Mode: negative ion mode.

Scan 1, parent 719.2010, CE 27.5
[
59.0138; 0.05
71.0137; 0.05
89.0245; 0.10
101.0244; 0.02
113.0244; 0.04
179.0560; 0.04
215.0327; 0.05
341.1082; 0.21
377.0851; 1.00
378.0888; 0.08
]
Low-mass fragments fit 89.0245 C3H5O3-, 59.0138 C2H3O2-.

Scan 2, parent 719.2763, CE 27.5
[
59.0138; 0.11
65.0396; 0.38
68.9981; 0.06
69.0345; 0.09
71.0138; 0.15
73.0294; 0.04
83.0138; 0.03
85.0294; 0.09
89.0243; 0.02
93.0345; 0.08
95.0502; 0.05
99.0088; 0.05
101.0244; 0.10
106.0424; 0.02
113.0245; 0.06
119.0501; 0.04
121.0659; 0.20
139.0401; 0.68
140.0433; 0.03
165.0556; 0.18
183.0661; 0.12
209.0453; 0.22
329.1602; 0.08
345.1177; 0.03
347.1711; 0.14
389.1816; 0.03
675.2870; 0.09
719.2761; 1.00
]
Best ion formula, uncertain: C32H47O18-. Estimated probability 0.82.
Peaks: m/z 719.2761 precursor; m/z 675.2870 C31H47O16- (CO2 lost); m/z 389.1816 C18H29O9-; m/z 347.1711 C16H27O8-; m/z 209.0453 C10H9O5-; m/z 183.0661 C9H11O4-; m/z 165.0556 C9H9O3-; m/z 139.0401 C7H7O3-; m/z 121.0659 C8H9O-; m/z 119.0501 C8H7O-; m/z 113.0245 C5H5O3-; m/z 101.0244 C4H5O3-; m/z 99.0088 C4H3O3-; m/z 95.0502 C6H7O-; m/z 93.0345 C6H5O-; m/z 85.0294 C4H5O2-; m/z 83.0138 C4H3O2-; m/z 73.0294 C3H5O2-; m/z 71.0138 C3H3O2-; m/z 69.0345 C4H5O-; m/z 68.9981 C3HO2-; m/z 65.0396 C5H5-; m/z 59.0138 C2H3O2-

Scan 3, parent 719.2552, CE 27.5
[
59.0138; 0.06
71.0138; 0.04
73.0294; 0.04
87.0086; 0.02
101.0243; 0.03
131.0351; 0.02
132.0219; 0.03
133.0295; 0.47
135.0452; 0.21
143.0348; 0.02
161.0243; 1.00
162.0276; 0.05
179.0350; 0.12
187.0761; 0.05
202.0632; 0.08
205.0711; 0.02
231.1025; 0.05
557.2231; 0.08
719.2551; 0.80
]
Ion C35H43O16-, likely [M-H]- of C35H44O16; structure open. Estimated probability 0.86.
Peaks: m/z 719.2551 precursor; m/z 231.1025 C14H15O3-; m/z 187.0761 C12H11O2-; m/z 179.0350 C9H7O4-; m/z 161.0243 C9H5O3-; m/z 135.0452 C8H7O2-; m/z 133.0295 C8H5O2-; m/z 71.0138 C3H3O2-; m/z 59.0138 C2H3O2-

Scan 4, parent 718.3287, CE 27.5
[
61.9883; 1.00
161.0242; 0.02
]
Ranked ion formulas (unconfirmed): C33H52NO16- 0.82.

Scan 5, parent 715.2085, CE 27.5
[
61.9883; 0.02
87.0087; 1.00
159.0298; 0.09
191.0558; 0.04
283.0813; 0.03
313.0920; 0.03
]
Ion C31H39O19-, likely [M-H]- of C31H40O19; structure open. Estimated probability 0.74.
Peaks: m/z 191.0558 C7H11O6-; m/z 159.0298 C6H7O5-; m/z 87.0087 C3H3O3-

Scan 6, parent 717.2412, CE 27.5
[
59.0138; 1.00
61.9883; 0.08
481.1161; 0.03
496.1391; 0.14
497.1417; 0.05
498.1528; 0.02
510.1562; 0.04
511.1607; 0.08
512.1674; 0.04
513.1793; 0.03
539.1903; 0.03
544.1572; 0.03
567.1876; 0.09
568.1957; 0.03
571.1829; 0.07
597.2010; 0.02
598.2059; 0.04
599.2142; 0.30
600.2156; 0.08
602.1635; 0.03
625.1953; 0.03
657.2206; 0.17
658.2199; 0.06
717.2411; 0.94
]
Mass differences fit C2H4O2 to 657.2206. Low-mass fragments fit 59.0138 C2H3O2-. Ranked ion formulas (unconfirmed): C36H37N4O12- 0.14.

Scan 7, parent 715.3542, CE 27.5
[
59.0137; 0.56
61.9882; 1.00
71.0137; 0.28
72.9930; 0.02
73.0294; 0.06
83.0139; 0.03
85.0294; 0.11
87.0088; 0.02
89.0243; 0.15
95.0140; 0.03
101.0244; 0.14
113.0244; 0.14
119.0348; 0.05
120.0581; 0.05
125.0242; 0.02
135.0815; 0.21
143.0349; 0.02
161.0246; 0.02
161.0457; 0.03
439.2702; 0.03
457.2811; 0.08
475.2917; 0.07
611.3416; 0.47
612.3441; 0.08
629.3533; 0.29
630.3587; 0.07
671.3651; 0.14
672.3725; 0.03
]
The ion is C35H55O15-.

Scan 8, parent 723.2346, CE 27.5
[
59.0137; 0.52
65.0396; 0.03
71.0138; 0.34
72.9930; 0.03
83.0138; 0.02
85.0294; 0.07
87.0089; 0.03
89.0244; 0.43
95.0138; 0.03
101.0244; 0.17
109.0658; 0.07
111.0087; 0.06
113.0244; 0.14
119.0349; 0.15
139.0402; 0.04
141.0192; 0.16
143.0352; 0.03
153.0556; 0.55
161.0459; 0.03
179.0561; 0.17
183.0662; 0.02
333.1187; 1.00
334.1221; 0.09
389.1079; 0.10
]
Best ion formula, uncertain: C30H43O20-. Estimated probability 0.81.
Peaks: m/z 179.0561 C6H11O6-; m/z 153.0556 C8H9O3-; m/z 141.0192 C6H5O4-; m/z 139.0402 C7H7O3-; m/z 119.0349 C4H7O4-; m/z 113.0244 C5H5O3-; m/z 111.0087 C5H3O3-; m/z 109.0658 C7H9O-; m/z 101.0244 C4H5O3-; m/z 89.0244 C3H5O3-; m/z 85.0294 C4H5O2-; m/z 71.0138 C3H3O2-; m/z 59.0137 C2H3O2-

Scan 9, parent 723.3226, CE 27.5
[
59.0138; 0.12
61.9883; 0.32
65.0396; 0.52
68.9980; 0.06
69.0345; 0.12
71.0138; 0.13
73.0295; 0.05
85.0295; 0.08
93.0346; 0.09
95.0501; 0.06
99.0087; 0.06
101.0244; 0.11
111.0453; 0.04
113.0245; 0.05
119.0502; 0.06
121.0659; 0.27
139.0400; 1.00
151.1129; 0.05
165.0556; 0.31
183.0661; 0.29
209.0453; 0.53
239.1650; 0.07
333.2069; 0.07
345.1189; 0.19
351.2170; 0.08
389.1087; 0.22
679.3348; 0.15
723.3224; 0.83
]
Best ion formula, uncertain: C36H51O15-. Estimated probability 0.57.
Peaks: m/z 723.3224 precursor; m/z 679.3348 C35H51O13- (CO2 lost); m/z 389.1087 C16H21O11-; m/z 345.1189 C15H21O9-; m/z 333.2069 C20H29O4-; m/z 239.1650 C14H23O3-; m/z 209.0453 C10H9O5-; m/z 183.0661 C9H11O4-; m/z 165.0556 C9H9O3-; m/z 151.1129 C10H15O-; m/z 139.0400 C7H7O3-; m/z 121.0659 C8H9O-; m/z 119.0502 C8H7O-; m/z 113.0245 C5H5O3-; m/z 111.0453 C6H7O2-; m/z 101.0244 C4H5O3-; m/z 99.0087 C4H3O3-; m/z 95.0501 C6H7O-; m/z 93.0346 C6H5O-; m/z 85.0295 C4H5O2-; m/z 73.0295 C3H5O2-; m/z 71.0138 C3H3O2-; m/z 69.0345 C4H5O-; m/z 68.9980 C3HO2-; m/z 65.0396 C5H5-; m/z 59.0138 C2H3O2-

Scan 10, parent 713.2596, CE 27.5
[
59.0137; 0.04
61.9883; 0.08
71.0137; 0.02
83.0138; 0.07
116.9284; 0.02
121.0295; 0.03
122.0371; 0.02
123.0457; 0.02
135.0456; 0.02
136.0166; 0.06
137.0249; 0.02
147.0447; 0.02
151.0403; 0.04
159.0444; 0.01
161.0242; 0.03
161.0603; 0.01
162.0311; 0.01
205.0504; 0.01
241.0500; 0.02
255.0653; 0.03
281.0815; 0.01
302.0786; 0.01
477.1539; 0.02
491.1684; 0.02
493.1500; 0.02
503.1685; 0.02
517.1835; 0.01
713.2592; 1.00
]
Low-mass fragments fit 123.0457 C7H7O2-, 83.0138 C4H3O2-, 71.0137 C3H3O2-, 59.0137 C2H3O2-.

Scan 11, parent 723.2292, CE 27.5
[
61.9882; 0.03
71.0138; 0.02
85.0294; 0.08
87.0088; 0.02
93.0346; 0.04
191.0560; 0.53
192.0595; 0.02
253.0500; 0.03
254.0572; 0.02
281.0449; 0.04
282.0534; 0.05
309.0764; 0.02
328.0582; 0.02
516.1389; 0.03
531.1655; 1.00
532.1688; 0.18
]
Best ion formula, uncertain: C37H39O15-. Estimated probability 0.58.
Peaks: m/z 531.1655 C30H27O9-; m/z 191.0560 C7H11O6-; m/z 93.0346 C6H5O-; m/z 85.0294 C4H5O2-

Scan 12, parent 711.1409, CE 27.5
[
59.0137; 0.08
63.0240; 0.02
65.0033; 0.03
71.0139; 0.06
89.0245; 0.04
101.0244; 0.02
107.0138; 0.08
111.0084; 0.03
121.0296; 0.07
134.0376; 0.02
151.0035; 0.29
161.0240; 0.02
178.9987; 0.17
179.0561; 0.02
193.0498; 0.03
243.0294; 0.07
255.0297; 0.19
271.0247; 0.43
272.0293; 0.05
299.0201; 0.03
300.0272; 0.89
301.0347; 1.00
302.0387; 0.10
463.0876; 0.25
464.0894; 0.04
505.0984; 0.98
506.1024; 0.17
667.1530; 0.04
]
Ion C30H31O20-, likely [M-H]- of C30H32O20; structure open.

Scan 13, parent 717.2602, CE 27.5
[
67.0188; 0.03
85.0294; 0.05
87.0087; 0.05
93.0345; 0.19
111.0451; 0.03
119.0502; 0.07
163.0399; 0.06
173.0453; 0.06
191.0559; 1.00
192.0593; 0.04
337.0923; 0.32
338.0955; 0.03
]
Low-mass fragments fit 119.0502 C8H7O-, 93.0345 C6H5O-. Commonly read as 93.0345 (phenolate), though other structures fit.

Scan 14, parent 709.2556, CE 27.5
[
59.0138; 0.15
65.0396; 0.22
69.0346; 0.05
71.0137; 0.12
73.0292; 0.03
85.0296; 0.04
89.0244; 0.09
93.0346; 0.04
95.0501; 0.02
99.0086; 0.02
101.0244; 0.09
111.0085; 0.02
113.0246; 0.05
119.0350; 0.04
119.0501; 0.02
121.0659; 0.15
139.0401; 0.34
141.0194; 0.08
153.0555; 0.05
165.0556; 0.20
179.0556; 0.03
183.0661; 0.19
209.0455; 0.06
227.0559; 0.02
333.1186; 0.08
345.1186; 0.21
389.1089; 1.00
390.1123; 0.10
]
Best ion formula, uncertain: C30H45O19-. Estimated probability 0.59.
Peaks: m/z 389.1089 C16H21O11-; m/z 209.0455 C10H9O5-; m/z 183.0661 C9H11O4-; m/z 165.0556 C9H9O3-; m/z 153.0555 C8H9O3-; m/z 141.0194 C6H5O4-; m/z 139.0401 C7H7O3-; m/z 121.0659 C8H9O-; m/z 113.0246 C5H5O3-; m/z 101.0244 C4H5O3-; m/z 93.0346 C6H5O-; m/z 89.0244 C3H5O3-; m/z 85.0296 C4H5O2-; m/z 71.0137 C3H3O2-; m/z 69.0346 C4H5O-; m/z 65.0396 C5H5-; m/z 59.0138 C2H3O2-

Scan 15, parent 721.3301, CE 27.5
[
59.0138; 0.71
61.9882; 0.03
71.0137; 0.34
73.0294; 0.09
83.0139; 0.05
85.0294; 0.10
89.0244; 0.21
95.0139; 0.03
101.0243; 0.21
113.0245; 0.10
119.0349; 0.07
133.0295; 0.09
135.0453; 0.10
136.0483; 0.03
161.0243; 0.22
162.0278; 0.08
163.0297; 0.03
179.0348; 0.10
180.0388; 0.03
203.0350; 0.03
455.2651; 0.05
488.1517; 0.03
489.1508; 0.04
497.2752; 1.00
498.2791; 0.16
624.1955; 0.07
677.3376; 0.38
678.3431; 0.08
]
Low-mass fragments fit 113.0245 C5H5O3-, 101.0243 C4H5O3-, 89.0244 C3H5O3-, 85.0294 C4H5O2-, 73.0294 C3H5O2-, 71.0137 C3H3O2-, 59.0138 C2H3O2-. Commonly read as 89.0244 (lactate), though other structures fit.

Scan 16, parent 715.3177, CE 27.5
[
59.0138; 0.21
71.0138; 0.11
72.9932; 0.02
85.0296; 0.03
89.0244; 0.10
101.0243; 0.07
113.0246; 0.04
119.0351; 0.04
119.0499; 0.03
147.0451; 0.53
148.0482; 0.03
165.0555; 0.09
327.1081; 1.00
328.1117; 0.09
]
Best ion formula, uncertain: C34H51O16-.

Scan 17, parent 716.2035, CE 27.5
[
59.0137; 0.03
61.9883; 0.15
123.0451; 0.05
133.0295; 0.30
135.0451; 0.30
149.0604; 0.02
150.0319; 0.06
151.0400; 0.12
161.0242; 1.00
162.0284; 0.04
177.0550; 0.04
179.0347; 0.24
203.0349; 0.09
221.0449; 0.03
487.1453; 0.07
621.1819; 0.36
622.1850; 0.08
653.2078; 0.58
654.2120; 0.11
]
Low-mass fragments fit 151.0400 C8H7O3-.

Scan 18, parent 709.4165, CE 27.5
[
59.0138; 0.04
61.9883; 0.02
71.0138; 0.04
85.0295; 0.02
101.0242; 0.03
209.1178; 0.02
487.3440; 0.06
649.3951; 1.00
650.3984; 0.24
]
Likely CC1(C)CCC2(C(=O)O)CCC3(C)C(=CCC4C5(C)CC(O)C(OC6OC(CO)C(O)C(O)C6O)C(C)(CO)C5CCC43C)C2C1 or a close isomer (C36H58O10, [M+CH3COO]-). Estimated probability 0.77.
Ranked candidates for C36H58O10 [M+CH3COO]-: CC1(C)CCC2(C(=O)O)CCC3(C)C(=CCC4C5(C)CC(O)C(OC6OC(CO)C(O)C(O)C6O)C(C)(CO)C5CCC43C)C2C1: 0.10; none of these: 0.90
Peaks: m/z 649.3951 C36H57O10- (C2H4O2 lost); m/z 487.3440 C30H47O5-; m/z 59.0138 C2H3O2-

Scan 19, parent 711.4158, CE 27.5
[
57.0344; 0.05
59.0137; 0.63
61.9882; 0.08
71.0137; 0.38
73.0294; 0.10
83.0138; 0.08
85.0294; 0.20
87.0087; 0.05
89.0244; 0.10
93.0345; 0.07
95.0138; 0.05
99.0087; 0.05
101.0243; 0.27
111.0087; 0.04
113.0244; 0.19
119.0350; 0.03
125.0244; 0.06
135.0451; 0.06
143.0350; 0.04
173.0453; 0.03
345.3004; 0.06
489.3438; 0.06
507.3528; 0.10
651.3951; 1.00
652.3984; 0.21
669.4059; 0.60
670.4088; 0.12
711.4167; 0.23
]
The ion is C34H63O15-.

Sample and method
Source given for the study: Forsythia viridissima
MS platform: Q Exactive
Title: Reference metabolome of Forsythia viridissima, several tissues, redundant spectra removed
